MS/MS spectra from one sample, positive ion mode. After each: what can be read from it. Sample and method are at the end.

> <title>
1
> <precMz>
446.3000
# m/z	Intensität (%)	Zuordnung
89.0599	100.0
133.0861	58.3
177.1125	19.1
90.0632	14.0
87.0443	13.8	C4H7O2+
102.0677	12.8
80.0547	12.3
134.0894	12.1
124.0809	6.2
178.1157	5.3
155.0992	4.6
221.1388	4.3
199.1258	4.1
117.0548	3.5
131.0706	3.5
164.1048	2.3
146.0940	2.1
135.0907	2.0
Assignment: Best ion formula, uncertain: C23H41N3NaO4+. Another ion of the same compound would help confirm this. Retention 5.3 min.

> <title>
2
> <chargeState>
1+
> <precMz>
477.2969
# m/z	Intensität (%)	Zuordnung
109.1015	100.0	C8H13+
399.2656	36.6	C24H35N2O3+
459.2879	29.1
291.1706	21.8	C16H23N2O3+
388.2493	19.5	C23H34NO4+
328.2281	16.2	C21H30NO2+
477.2926	14.9	precursor
338.2122	11.3
128.1074	10.8	C7H14NO+
272.1660	9.6
83.0493	8.8	C5H7O+
81.0701	8.5	C6H9+
317.1872	7.0	C18H25N2O3+
258.1499	6.3	C16H20NO2+
351.1929	6.1	C18H27N2O5+
447.3491	6.0
356.2232	5.6	C22H30NO3+
230.1185	4.9	C14H16NO2+
157.1018	4.9	C12H13+
169.1013	4.8	C13H13+
119.0857	4.6	C9H11+
192.1020	4.6	C11H14NO2+
143.0859	4.5	C11H11+
211.1102	4.5
107.0858	4.5	C8H11+
195.1176	4.4	C15H15+
185.1331	4.3	C14H17+
220.1337	4.3	C13H18NO2+
121.1016	4.2	C9H13+
89.0599	3.9
93.0701	3.8
183.1171	3.6
84.0808	3.6
133.1018	3.5
171.1176	3.5
159.1175	3.3
Assignment: Ion C26H41N2O6+, likely [M+H]+ of C26H40N2O6; structure open. Retention 5.4 min.

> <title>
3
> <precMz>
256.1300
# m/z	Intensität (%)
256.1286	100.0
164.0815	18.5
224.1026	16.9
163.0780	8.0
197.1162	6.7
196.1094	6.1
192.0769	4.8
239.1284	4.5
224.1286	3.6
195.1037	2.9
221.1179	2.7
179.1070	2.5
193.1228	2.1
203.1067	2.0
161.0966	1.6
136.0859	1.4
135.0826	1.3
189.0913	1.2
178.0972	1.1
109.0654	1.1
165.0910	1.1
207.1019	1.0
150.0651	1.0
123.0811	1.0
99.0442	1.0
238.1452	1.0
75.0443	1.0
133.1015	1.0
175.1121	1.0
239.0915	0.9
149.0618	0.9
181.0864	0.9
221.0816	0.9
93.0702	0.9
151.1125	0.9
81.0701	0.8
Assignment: Mass differences fit CH4O to 224.1026, C2H4O2 to 196.1094. Small ions: 164.0815 C8H10N3O+, 133.1015 C10H13+, 123.0811 C8H11O+, 109.0654 C7H9O+, 99.0442 C5H7O2+, 75.0443 C3H7O2+. Retention 5.7 min.

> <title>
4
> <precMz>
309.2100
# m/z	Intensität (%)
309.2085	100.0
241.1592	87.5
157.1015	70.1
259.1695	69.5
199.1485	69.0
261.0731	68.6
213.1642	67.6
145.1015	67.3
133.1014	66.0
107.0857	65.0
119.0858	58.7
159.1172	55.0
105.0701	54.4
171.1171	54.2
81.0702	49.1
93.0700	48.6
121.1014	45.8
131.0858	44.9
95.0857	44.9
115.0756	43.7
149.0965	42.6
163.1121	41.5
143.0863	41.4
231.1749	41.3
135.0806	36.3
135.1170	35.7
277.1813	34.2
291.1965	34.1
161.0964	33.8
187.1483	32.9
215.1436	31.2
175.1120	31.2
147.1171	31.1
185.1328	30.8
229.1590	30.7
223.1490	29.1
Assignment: Small ions: 159.1172 C12H15+, 147.1171 C11H15+, 145.1015 C11H13+, 135.1170 C10H15+, 133.1014 C10H13+, 131.0858 C10H11+, 121.1014 C9H13+, 119.0858 C9H11+, 107.0857 C8H11+, 105.0701 C8H9+, 95.0857 C7H11+, 93.0700 C7H9+, 81.0702 C6H9+. Retention 5.7 min.

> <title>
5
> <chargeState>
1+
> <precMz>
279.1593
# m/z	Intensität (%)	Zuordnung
219.1384	100.0	C14H19O2+
279.1590	40.6	precursor
215.1073	25.9	C14H15O2+
176.0710	24.9
233.1176	24.3	C14H17O3+
147.0806	18.9	C10H11O+
177.0742	17.7
201.0912	13.7	C13H13O2+
261.1487	13.4	C16H21O3+
219.0656	12.4
219.1025	11.1	C13H15O3+
159.1171	10.4	C12H15+
261.1124	10.1
187.1121	10.1	C13H15O+
236.0922	9.6
173.0966	9.5	C12H13O+
159.0807	8.6	C11H11O+
237.0949	8.1
191.1067	8.0	C12H15O2+
185.0813	7.8	C9H13O4+
121.1015	7.2	C9H13+
131.0856	6.9	C10H11+
105.0701	6.9	C8H9+
119.0856	6.5	C9H11+
145.1014	6.5	C11H13+
130.0653	6.4
201.1278	6.1	C14H17O+
177.0912	5.9	C11H13O2+
218.0814	5.6
187.0755	5.6
169.0500	5.5	C8H9O4+
107.0857	5.5	C8H11+
111.0807	5.3	C7H11O+
149.0235	5.2	C8H5O3+
145.0862	5.1	C7H13O3+
205.1226	5.0	C13H17O2+
Assignment: Ion C16H23O4+, likely [M+H]+ of C16H22O4; structure open. Retention 6.0 min.

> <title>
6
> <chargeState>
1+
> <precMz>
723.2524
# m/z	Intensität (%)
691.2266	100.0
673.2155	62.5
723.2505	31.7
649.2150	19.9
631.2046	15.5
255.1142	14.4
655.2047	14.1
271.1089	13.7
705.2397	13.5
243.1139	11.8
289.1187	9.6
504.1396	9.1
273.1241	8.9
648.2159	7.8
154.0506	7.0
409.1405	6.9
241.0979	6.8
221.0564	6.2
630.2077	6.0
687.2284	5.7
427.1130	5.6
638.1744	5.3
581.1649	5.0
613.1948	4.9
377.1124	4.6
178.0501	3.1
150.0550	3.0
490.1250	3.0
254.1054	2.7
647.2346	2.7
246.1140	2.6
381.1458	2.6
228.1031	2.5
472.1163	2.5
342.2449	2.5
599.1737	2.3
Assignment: Mass differences fit CH4O to 691.2266. Ranked ion formulas (unconfirmed): C32H40FN4O14+ 0.70; C35H39N4O13+ 0.18. Top candidate: [M+H]+ of C32H39FN4O14. If C32H40FN4O14+: fragment formulas: 705.2397 C32H38FN4O13+, 691.2266 C31H36FN4O13+, 673.2155 C31H34FN4O12+, 655.2047 C31H32FN4O11+, 581.1649 C30H29O12+, 427.1130 C21H19N2O8+. Retention 6.0 min.

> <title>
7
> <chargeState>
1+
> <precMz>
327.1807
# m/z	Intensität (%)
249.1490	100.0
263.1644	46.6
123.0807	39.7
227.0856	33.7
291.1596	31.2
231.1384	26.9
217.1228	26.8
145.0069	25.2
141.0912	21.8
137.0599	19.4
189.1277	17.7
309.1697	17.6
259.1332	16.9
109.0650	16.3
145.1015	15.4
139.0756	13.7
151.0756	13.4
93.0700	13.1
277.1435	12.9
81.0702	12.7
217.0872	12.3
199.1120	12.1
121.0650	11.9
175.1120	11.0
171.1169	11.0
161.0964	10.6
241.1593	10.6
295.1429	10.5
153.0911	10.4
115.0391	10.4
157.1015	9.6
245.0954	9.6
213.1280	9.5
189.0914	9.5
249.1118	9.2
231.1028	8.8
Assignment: Mass differences fit H2O to 309.1697, 2 H2O to 291.1596, CH2O2 + H2O to 263.1644. Ranked ion formulas (unconfirmed): C17H27O6+ 0.90. If C17H27O6+: peaks explained: 309.1697 C17H25O5+, 291.1596 C17H23O4+, 277.1435 C16H21O4+, 263.1644 C16H23O3+, 259.1332 C16H19O3+, 249.1490 C15H21O3+, 249.1118 C14H17O4+, 231.1384 C15H19O2+, 231.1028 C14H15O3+, 217.1228 C14H17O2+, 213.1280 C15H17O+, 199.1120 C14H15O+, 189.1277 C13H17O+, 175.1120 C12H15O+, 171.1169 C13H15+, 161.0964 C11H13O+, 157.1015 C12H13+, 153.0911 C9H13O2+, 151.0756 C9H11O2+, 145.1015 C11H13+, 141.0912 C8H13O2+, 139.0756 C8H11O2+, 137.0599 C8H9O2+, 123.0807 C8H11O+, 121.0650 C8H9O+, 115.0391 C5H7O3+, 109.0650 C7H9O+, 93.0700 C7H9+, 81.0702 C6H9+. Retention 6.0 min.

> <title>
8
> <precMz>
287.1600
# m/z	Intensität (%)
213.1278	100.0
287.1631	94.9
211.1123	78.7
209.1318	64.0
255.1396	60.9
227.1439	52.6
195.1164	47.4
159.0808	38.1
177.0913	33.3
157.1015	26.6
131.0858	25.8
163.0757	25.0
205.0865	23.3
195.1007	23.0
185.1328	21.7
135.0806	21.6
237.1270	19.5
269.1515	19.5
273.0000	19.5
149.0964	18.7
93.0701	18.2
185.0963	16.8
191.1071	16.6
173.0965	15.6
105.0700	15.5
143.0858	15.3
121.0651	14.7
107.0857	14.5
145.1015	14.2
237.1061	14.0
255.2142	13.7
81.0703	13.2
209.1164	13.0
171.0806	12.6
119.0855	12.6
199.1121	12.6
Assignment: Small ions: 149.0964 C10H13O+, 135.0806 C9H11O+, 121.0651 C8H9O+, 119.0855 C9H11+, 107.0857 C8H11+, 105.0700 C8H9+, 93.0701 C7H9+, 81.0703 C6H9+. Retention 6.3 min.

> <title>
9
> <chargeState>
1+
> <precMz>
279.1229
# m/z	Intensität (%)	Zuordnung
279.1220	100.0	precursor
219.1020	75.7	C13H15O3+
261.1490	74.7
205.0862	72.5	C12H13O3+
201.0912	56.2	C13H13O2+
173.0965	54.2	C12H13O+
247.0974	46.0	C14H15O4+
177.0914	39.2	C11H13O2+
111.0442	39.0	C6H7O2+
187.1119	35.0	C13H15O+
233.1175	32.7	C14H17O3+
159.0809	32.7	C11H11O+
219.1373	32.5
145.1014	32.4	C11H13+
201.1273	30.1	C14H17O+
247.1335	29.2
205.1218	27.0	C13H17O2+
131.0858	26.4	C10H11+
159.1172	25.0	C12H15+
191.1069	25.0	C12H15O2+
187.0757	24.5	C12H11O2+
229.0866	23.8	C14H13O3+
163.0756	21.5	C10H11O2+
107.0492	21.3	C7H7O+
261.1127	21.2	C15H17O4+
107.0857	20.8	C8H11+
135.0441	20.4	C8H7O2+
135.0806	19.8	C9H11O+
93.0701	19.7	C7H9+
105.0701	19.2	C8H9+
121.1013	18.8	C9H13+
149.0963	18.7	C10H13O+
175.1120	18.5	C12H15O+
229.1218	17.8
179.1068	17.6	C11H15O2+
133.1016	17.3	C10H13+
Assignment: Best ion formula, uncertain: C15H19O5+. Possibly formed in the source. Retention 6.7 min.

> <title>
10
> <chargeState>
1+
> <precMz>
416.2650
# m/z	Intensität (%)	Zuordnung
104.0708	100.0
252.1386	47.9
416.2670	45.2	precursor
398.2545	20.7	C21H36NO6+
105.0701	11.6	C8H9+
269.1652	8.7
86.0603	7.9
122.0814	7.2
399.2086	5.8
148.0760	5.0
193.1226	4.8	C12H17O2+
321.1351	4.3
179.1066	4.3	C11H15O2+
349.1301	4.2
289.1087	4.2
380.2458	3.9
367.1364	3.5
353.1588	3.4
303.1239	3.4
381.1496	3.3
221.1171	3.3
381.1968	3.1
119.0858	3.0
109.0649	2.9
303.1602	2.9
349.1668	2.8
289.1450	2.8
215.1070	2.7
275.1291	2.7
367.1781	2.7
331.1557	2.6
95.0491	2.6
133.1011	2.6
151.0755	2.5
81.0702	2.5
123.0441	2.5
Assignment: Best ion formula, uncertain: C21H38NO7+. The call may need more than this one scan. Retention 6.8 min.

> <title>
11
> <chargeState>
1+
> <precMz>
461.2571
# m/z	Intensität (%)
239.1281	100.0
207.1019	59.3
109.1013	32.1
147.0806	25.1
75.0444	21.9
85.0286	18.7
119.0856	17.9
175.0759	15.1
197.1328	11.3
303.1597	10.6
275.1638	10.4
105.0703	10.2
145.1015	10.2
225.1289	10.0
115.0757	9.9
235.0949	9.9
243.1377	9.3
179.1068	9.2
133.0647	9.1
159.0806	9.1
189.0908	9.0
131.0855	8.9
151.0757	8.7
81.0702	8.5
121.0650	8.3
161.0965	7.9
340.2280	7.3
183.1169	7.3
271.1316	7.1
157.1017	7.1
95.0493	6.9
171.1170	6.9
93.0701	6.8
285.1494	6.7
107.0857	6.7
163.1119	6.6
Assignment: Small ions: 171.1170 C13H15+, 163.1119 C11H15O+, 157.1017 C12H13+, 151.0757 C9H11O2+, 145.1015 C11H13+, 131.0855 C10H11+, 121.0650 C8H9O+, 119.0856 C9H11+, 115.0757 C6H11O2+, 109.1013 C8H13+, 107.0857 C8H11+, 105.0703 C8H9+, 95.0493 C6H7O+, 93.0701 C7H9+, 85.0286 C4H5O2+, 81.0702 C6H9+, 75.0444 C3H7O2+. Retention 6.8 min.

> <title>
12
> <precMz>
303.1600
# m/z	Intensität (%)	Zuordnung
243.1383	100.0	C16H19O2+
261.1488	66.3	C16H21O3+
303.1609	52.7	precursor
215.1436	32.1	C15H19O+
129.0184	30.1	C5H5O4+
225.1280	29.9	C16H17O+
201.0913	29.3	C13H13O2+
197.1328	26.7	C15H17+
199.1484	24.4	C15H19+
190.1310	22.4
218.1262	22.0
236.1366	21.9
271.1334	21.8	C17H19O3+
185.0811	16.5	C9H13O4+
207.0655	16.2	C11H11O4+
157.1015	15.7	C12H13+
183.1171	13.8	C14H15+
143.0858	13.3	C11H11+
155.0858	12.4	C12H11+
254.1473	12.1
119.0858	11.7	C9H11+
97.0650	10.6	C6H9O+
179.0707	10.3	C10H11O3+
268.1624	10.2
105.0701	10.1	C8H9+
208.1418	9.9
95.0856	9.8	C7H11+
180.1103	9.7
133.1014	8.8	C10H13+
157.0136	8.6
229.1230	8.5	C15H17O2+
285.1489	8.3	C18H21O3+
169.1011	8.3	C13H13+
151.0755	8.3	C9H11O2+
171.1172	8.2	C13H15+
239.0908	7.8
Assignment: Composition C18H23O4+; not identified further. A better scan would help confirm this. Retention 6.9 min.

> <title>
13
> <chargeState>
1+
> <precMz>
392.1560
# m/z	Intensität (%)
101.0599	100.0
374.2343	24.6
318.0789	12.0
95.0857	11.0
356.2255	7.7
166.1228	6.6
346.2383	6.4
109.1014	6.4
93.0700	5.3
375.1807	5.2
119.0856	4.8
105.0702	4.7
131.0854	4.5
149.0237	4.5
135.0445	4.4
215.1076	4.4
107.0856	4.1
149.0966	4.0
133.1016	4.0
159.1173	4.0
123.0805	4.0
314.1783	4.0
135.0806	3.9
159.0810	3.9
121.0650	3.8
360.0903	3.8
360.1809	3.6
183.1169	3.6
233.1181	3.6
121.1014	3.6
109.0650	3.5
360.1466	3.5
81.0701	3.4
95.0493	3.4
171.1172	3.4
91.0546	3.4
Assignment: Small ions: 166.1228 C10H16NO+, 109.1014 C8H13+, 101.0599 C5H9O2+, 95.0857 C7H11+, 93.0700 C7H9+. Ranked ion formulas (unconfirmed): C16H26NO10+ 0.46. Retention 6.9 min.

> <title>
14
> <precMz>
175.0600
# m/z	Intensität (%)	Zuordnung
143.0342	100.0	C6H7O4+
119.0341	98.4	C4H7O4+
101.0235	78.3	C4H5O3+
87.0443	11.5	C4H7O2+
129.0185	11.0	C5H5O4+
88.0217	10.9
130.0324	9.6
103.0755	9.0	C5H11O2+
119.0858	7.8
147.0807	6.4
105.0701	5.0
133.1013	4.8
87.0079	4.3	C3H3O3+
91.0545	3.8
129.0700	3.6
157.1016	3.4
147.1172	3.1
131.0856	2.5
Assignment: [M+H]+ of C7H10O5; best candidate, uncertain: dimethyl 3-oxopentanedioate, COC(=O)CC(=O)CC(=O)OC. Retention 7.2 min.
Chance of each structure for C7H10O5 [M+H]+: 0.62 dimethyl 3-oxopentanedioate, COC(=O)CC(=O)CC(=O)OC; 0.08 3-O-[(E)-2-methoxyethenyl] 1-O-methyl propanedioate, COC=COC(=O)CC(=O)OC; 0.04 dimethyl 2-acetylpropanedioate, COC(=O)C(C(C)=O)C(=O)OC; 0.26 none of these

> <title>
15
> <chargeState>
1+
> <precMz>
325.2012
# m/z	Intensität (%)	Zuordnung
229.1593	100.0	C16H21O+
257.1541	86.7	C17H21O2+
215.1435	75.1	C15H19O+
289.1798	64.1	C18H25O3+
275.1639	63.2	C17H23O3+
161.0964	51.4	C11H13O+
81.0702	47.2	C6H9+
211.1489	46.9	C16H19+
187.1124	42.0
145.1014	41.9	C11H13+
173.0966	40.8	C12H13O+
119.0858	39.2	C9H11+
133.1015	37.8	C10H13+
239.1437	35.4	C17H19O+
159.1173	35.0	C12H15+
197.1331	32.0	C15H17+
131.0857	30.6	C10H11+
107.0858	30.5	C8H11+
157.1014	30.4	C12H13+
105.0701	29.6	C8H9+
169.1014	28.8	C13H13+
159.0811	28.0	C11H11O+
247.1334	27.9	C15H19O3+
233.1178	27.6
187.1486	27.5	C14H19+
175.1121	27.2	C12H15O+
121.1014	27.0	C9H13+
215.1087	26.8
167.1071	26.5	C10H15O2+
127.0756	25.6	C7H11O2+
93.0701	24.0	C7H9+
149.0965	23.3	C10H13O+
275.1284	23.2
201.0915	23.0
95.0857	22.5	C7H11+
115.0754	21.8	C6H11O2+
Assignment: Ion C18H29O5+, likely [M+H]+ of C18H28O5; structure open. Retention 7.2 min.

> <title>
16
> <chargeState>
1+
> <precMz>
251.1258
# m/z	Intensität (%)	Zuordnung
251.1260	100.0	precursor
219.1382	24.6
191.1069	16.4	C12H15O2+
173.1329	15.2
131.0858	11.1	C10H11+
159.0808	10.4	C11H11O+
219.1024	10.4
145.1014	10.2	C11H13+
173.0965	9.5	C12H13O+
233.1540	7.5
191.0706	7.2
191.1431	7.1
163.1121	6.9	C11H15O+
177.0913	6.8	C11H13O2+
159.1172	6.8	C12H15+
177.1275	6.3	C12H17O+
107.0857	6.2	C8H11+
149.0964	6.0	C10H13O+
135.0805	6.0	C9H11O+
105.0701	5.4	C8H9+
201.0915	4.9
119.0857	4.8	C9H11+
205.1228	4.5
163.0757	4.4	C10H11O2+
133.1015	4.3	C10H13+
233.1182	4.1
121.1012	4.0	C9H13+
93.0700	3.7	C7H9+
95.0858	3.7	C7H11+
147.1171	3.6	C11H15+
117.0700	3.5	C9H9+
111.0056	3.4	C3H4NaO3+
175.1121	3.4	C12H15O+
121.0650	3.4	C8H9O+
187.0754	3.3
81.0702	3.3	C6H9+
Assignment: Ion C12H20NaO4+, likely [M+Na]+ of C12H20O4; structure open. A better scan would help confirm this. Retention 7.5 min.

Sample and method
Source given for the study: environmental samples
Instrument: Q Exactive
Study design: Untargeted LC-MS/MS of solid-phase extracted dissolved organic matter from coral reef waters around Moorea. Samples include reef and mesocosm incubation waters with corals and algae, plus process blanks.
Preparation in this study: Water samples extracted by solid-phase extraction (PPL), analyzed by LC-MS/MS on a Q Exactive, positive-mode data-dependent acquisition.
Extract: solid-phase extraction (PPL)
Setting: coral reef, Moorea
Material: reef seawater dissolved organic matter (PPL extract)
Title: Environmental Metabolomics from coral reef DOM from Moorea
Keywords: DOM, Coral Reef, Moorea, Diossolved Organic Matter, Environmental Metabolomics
